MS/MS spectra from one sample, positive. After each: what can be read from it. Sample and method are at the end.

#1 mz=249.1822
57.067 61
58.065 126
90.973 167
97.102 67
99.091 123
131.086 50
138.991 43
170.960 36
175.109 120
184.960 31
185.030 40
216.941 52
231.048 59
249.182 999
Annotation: No confident match or formula. tR 14.0 min.

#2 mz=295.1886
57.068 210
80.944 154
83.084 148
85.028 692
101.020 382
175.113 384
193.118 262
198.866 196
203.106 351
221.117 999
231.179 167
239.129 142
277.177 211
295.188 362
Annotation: Ion formula C17H27O4+; adduct and structure open. This scan alone may not settle the call. tR 14.0 min.

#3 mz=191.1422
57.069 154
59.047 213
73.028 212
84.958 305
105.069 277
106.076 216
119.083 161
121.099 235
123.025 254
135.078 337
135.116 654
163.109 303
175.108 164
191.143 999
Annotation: Tentative composition C13H19O+. Some main peaks are unassigned, so the spectrum may be mixed. tR 14.0 min.

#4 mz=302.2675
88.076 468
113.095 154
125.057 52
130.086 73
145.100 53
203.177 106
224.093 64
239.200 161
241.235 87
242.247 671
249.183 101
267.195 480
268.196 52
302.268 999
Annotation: Likely formula C17H35NO3 ([M+H]+, ion C17H36NO3+). Confidence 0.86. tR 14.0 min.
Peaks: 88.076: C4H10NO+; 113.095: C7H13O+; 130.086: C6H12NO2+; 145.100: C11H13+; 203.177: C15H23+ (loss of C2H13NO3); 239.200: C15H27O2+ (loss of C2H9NO); 242.247: C15H32NO+ (loss of C2H4O2); 302.268: C17H36NO3+ precursor
Candidates for C17H32O3 [M+NH4]+, with the chance of each: 2-tetradecyloxirane-2-carboxylic acid, CCCCCCCCCCCCCCC1(C(=O)O)CO1, p=7%; methyl 15-oxohexadecanoate, COC(=O)CCCCCCCCCCCCCC(C)=O, p=3%; none of these, p=90%

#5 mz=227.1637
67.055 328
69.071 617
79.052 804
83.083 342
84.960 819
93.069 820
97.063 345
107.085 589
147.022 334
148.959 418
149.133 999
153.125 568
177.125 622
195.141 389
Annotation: Likely formula C13H22O3 ([M+H]+, ion C13H23O3+). Some main peaks are unassigned, so the spectrum may be mixed. tR 14.0 min.

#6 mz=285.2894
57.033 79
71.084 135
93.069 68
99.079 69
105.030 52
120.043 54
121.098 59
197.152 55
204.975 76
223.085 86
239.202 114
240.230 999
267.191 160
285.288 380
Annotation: Likely formula C17H36N2O ([M+H]+, ion C17H37N2O+). Confidence 0.80. tR 14.1 min.
Peaks: 57.033: C3H5O+; 93.069: C7H9+; 99.079: C6H11O+; 240.230: C15H30NO+ (loss of C2H7N); 285.288: C17H37N2O+ precursor
Candidates for C17H36N2O [M+H]+, with the chance of each: N-[3-(Dimethylamino)propyl]dodecanamide, CCCCCCCCCCCC(=O)NCCCN(C)C, p=22%; N-[2-(dimethylamino)ethyl]tridecanamide, CCCCCCCCCCCCC(=O)NCCN(C)C, p=6%; none of these, p=72%

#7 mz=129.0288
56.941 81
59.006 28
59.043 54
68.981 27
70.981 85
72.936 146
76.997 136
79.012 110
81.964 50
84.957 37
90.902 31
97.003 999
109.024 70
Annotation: Tentative formulas, best first: C4H5N2O3+ (score 0.40, explains 31%). Neutral losses: CH4O to 97.003. tR 14.1 min.

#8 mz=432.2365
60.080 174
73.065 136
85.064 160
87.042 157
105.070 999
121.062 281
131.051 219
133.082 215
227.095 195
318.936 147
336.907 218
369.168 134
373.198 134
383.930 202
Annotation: Tentative composition C24H34NO6+. tR 14.1 min.

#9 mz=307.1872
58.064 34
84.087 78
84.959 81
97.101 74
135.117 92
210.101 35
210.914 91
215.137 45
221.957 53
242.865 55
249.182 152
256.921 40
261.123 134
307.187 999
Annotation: Tentative composition C16H28NaO4+. tR 14.1 min.

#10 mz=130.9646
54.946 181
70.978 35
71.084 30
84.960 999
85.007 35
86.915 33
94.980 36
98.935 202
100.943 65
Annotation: Likely inorganic or metal-containing ion. Confidence 0.80. tR 14.1 min.

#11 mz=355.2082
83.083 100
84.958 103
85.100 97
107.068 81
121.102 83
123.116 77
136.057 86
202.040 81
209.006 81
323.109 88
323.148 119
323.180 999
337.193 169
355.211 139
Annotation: Neutral losses: CH4O to 323.180. tR 14.2 min.

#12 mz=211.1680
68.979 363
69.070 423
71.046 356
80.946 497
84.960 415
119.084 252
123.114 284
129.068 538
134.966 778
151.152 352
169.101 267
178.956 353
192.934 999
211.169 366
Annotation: Not annotated. tR 14.2 min.

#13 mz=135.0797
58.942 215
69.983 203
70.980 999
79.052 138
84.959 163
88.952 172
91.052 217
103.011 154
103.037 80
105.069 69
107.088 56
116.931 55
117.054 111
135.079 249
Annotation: Tentative composition C9H11O+. This scan alone may not settle the call. Some main peaks are unassigned, so the spectrum may be mixed. tR 14.3 min.

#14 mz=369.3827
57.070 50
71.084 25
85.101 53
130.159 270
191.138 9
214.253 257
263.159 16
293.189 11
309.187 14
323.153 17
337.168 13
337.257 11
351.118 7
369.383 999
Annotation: Tentatively 1-octyl-3-tetradecylurea, CCCCCCCCCCCCCCNC(=O)NCCCCCCCC or a related isomer (C23H48N2O, [M+H]+). Likely class: Organic carbonic acids and derivatives. Confidence 0.52. tR 14.3 min.
Peaks: 57.070: C4H9+; 85.101: C6H13+; 130.159: C8H20N+; 214.253: C14H32N+; 369.383: C23H49N2O+ precursor
Candidates for C23H48N2O [M+H]+, with the chance of each: 1-octyl-3-tetradecylurea, CCCCCCCCCCCCCCNC(=O)NCCCCCCCC, p=49%; none of these, p=51%

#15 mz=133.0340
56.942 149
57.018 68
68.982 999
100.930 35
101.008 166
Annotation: Reads as magnesium adduct ion (MgC3H9O4+). Confidence 0.74. tR 14.3 min.

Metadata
Species: Mus musculus
Mass spectrometer: 6545 Q-TOF LC/MS
Preparation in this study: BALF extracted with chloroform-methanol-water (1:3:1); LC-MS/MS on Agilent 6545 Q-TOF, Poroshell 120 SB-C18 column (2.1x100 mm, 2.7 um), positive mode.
Sample metadata: extract: chloroform-methanol-water (1:3:1); health: healthy; latitude and longitude as deposited: 40.00 N, 83.02 W; treatment: untreated; material: bronchoalveolar lavage fluid
Project: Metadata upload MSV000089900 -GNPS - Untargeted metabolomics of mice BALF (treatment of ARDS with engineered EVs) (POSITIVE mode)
Keywords: BALF, Mouse, ARDS, Extracellular vesicles
